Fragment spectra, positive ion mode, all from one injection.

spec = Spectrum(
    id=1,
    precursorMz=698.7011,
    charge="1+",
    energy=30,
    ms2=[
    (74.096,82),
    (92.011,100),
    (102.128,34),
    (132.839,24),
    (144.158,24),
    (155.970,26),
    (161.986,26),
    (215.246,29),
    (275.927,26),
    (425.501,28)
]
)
Fragments with one fitting formula: 102.128 C6H16N+, 74.096 C4H12N+. No formula scored well. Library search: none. RT = 22.3 min

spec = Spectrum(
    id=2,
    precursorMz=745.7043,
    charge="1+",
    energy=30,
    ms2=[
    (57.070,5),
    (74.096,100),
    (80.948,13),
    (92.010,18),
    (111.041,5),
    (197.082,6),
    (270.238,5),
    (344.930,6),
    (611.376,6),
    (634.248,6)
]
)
Fragments with one fitting formula: 74.096 C4H12N+, 57.070 C4H9+. No formula scored well. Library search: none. RT = 22.4 min

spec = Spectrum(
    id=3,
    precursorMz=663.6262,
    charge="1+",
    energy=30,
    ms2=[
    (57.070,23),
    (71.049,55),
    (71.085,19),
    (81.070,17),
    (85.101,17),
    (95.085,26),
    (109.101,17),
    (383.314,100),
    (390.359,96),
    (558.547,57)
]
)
Fragments with one fitting formula: 109.101 C8H13+, 95.085 C7H11+, 85.101 C6H13+, 81.070 C6H9+, 71.085 C5H11+, 71.049 C4H7O+, 57.070 C4H9+. No formula scored well. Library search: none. RT = 22.5 min

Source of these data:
Organism: Mus musculus
Mass spectrometer: Thermo Q Exactive Orbitrap
This injection: treatment: iso-FA 16:0[D7] tracer; strain: 3T3-L1; material: differentiated adipocytes (cultured cells); cobalamin: 500 nM; genotype: Bckdha knockout; dose: 100 uM; time: 96 h
Study: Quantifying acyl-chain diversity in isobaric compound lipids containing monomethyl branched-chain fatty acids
